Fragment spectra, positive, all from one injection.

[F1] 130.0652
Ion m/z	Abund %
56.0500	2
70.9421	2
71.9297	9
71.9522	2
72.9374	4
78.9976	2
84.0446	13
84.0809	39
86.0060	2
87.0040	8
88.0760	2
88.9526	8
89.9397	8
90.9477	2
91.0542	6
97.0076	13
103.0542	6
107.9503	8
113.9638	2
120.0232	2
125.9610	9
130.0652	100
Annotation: Ion formula C9H8N+; adduct and structure open. A better scan would help confirm this. Elutes at 3.2 min.

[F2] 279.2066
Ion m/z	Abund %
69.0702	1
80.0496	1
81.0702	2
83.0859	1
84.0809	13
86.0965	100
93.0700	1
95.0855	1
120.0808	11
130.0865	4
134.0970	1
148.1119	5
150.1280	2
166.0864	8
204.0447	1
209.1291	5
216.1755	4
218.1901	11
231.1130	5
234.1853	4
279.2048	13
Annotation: Best ion formula, uncertain: C16H27N2O2+. A better scan would help confirm this. Confidence 0.75. Elutes at 3.2 min.
Annotated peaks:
- m/z 84.0809 C5H10N+ (C11H17NO2 lost)
- m/z 86.0965 C5H12N+ (C11H15NO2 lost)
- m/z 120.0808 C8H10N+ (C8H17NO2 lost)
- m/z 148.1119 C10H14N+ (C6H13NO2 lost)
- m/z 166.0864 C9H12NO2+ (C7H15N lost)
- m/z 209.1291 C11H17N2O2+ (C5H10 lost)
- m/z 218.1901 C15H24N+ (CH3NO2 lost)
- m/z 234.1853 C15H24NO+ (CH3NO lost)
- m/z 279.2048 precursor

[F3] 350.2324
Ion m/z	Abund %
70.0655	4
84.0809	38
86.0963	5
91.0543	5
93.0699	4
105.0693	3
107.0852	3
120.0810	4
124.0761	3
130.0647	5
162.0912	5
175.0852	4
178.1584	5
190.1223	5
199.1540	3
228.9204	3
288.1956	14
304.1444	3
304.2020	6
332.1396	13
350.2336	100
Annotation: Best ion formula, uncertain: C20H32NO4+. Confidence 0.83. Elutes at 3.2 min.
Annotated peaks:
- m/z 70.0655 C4H8N+
- m/z 84.0809 C5H10N+
- m/z 86.0963 C5H12N+
- m/z 91.0543 C7H7+
- m/z 93.0699 C7H9+
- m/z 105.0693 C8H9+
- m/z 107.0852 C8H11+
- m/z 120.0810 C8H10N+
- m/z 124.0761 C7H10NO+
- m/z 130.0647 C9H8N+
- m/z 162.0912 C10H12NO+ (C10H20O3 lost)
- m/z 178.1584 C12H20N+ (C8H12O4 lost)
- m/z 190.1223 C12H16NO+ (C8H16O3 lost)
- m/z 288.1956 C18H26NO2+ (C2H6O2 lost)
- m/z 350.2336 precursor

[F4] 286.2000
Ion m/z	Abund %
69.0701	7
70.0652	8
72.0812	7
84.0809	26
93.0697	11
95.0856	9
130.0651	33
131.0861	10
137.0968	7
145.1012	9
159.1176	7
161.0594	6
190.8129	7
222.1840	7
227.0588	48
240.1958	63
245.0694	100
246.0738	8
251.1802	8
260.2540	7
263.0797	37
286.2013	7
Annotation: Best ion formula, uncertain: C15H28NO4+. A better scan would help confirm this. Much of the strong signal is not assigned to this ion. Elutes at 3.2 min.

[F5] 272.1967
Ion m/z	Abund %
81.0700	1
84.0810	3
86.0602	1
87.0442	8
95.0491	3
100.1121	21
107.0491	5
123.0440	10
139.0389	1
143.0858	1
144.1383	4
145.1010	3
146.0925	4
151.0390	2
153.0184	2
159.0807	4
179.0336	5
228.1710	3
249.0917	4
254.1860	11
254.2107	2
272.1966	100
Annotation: Best ion formula, uncertain: C13H26N3O3+. Confidence 0.82. Elutes at 3.2 min.
Annotated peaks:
- m/z 81.0700 C6H9+ (C7H17N3O3 lost)
- m/z 84.0810 C5H10N+ (C8H16N2O3 lost)
- m/z 86.0602 C4H8NO+ (C9H18N2O2 lost)
- m/z 87.0442 C4H7O2+ (C9H19N3O lost)
- m/z 95.0491 C6H7O+ (C7H19N3O2 lost)
- m/z 100.1121 C6H14N+ (C7H12N2O3 lost)
- m/z 107.0491 C7H7O+ (C6H19N3O2 lost)
- m/z 123.0440 C7H7O2+ (C6H19N3O lost)
- m/z 139.0389 C7H7O3+ (C6H19N3 lost)
- m/z 143.0858 C11H11+ (C2H15N3O3 lost)
- m/z 144.1383 C8H18NO+ (C5H8N2O2 lost)
- m/z 145.1010 C11H13+ (C2H13N3O3 lost)
- m/z 146.0925 C5H12N3O2+ (C8H14O lost)
- m/z 228.1710 C11H22N3O2+ (C2H4O lost)
- m/z 254.1860 C13H24N3O2+ (H2O lost)
- m/z 272.1966 precursor

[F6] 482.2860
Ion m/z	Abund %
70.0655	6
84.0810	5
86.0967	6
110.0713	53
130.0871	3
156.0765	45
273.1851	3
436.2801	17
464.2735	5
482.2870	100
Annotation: Ion C24H40N3O7+, likely [M+H]+ of C24H39N3O7; structure open. A better scan would help confirm this. Confidence 0.73. Elutes at 3.2 min.
Annotated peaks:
- m/z 70.0655 C4H8N+
- m/z 84.0810 C5H10N+
- m/z 86.0967 C5H12N+
- m/z 110.0713 C5H8N3+
- m/z 130.0871 C6H12NO2+
- m/z 156.0765 C6H10N3O2+
- m/z 273.1851 C18H25O2+
- m/z 436.2801 C23H38N3O5+ (CH2O2 lost)
- m/z 482.2870 precursor

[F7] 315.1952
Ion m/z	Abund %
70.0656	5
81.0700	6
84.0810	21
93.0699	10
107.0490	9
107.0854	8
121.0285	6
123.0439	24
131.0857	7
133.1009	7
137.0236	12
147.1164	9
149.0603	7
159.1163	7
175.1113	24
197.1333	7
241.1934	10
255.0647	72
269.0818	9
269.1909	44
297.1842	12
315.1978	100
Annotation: Precursor loses H2O to 297.1842, CH2O2 to 269.1909. By mass alone: 159.1163 C12H15+, 147.1164 C11H15+, 133.1009 C10H13+, 131.0857 C10H11+, 123.0439 C7H7O2+, 107.0854 C8H11+, 107.0490 C7H7O+, 93.0699 C7H9+, 84.0810 C5H10N+, 81.0700 C6H9+, 70.0656 C4H8N+. Possible markers: 84.0810 (lysine or pipecolate immonium). Elutes at 3.2 min.

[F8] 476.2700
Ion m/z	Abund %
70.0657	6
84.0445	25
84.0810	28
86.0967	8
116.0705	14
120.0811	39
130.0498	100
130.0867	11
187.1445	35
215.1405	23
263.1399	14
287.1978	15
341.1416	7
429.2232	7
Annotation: By mass alone: 130.0867 C6H12NO2+, 130.0498 C5H8NO3+, 120.0811 C8H10N+, 116.0705 C5H10NO2+, 86.0967 C5H12N+, 84.0810 C5H10N+, 84.0445 C4H6NO+, 70.0657 C4H8N+. Possible markers: 120.0811 (phenylalanine immonium), 84.0810 (lysine or pipecolate immonium), 84.0445 (glutamate or glutamine fragment). Elutes at 3.2 min.

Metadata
Species: Mus musculus
Acquired on: Q Exactive
Strain: C57BL/6N
Method: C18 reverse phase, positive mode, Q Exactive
Sleep: sleep deprivation
Time: pre sleep deprivation
Material: stool
Latitude and longitude as deposited: 42.06 N, 87.67 W
Treatment: MV
Extract: methanol-water (1:1)
Project: ONR Primary - Stool
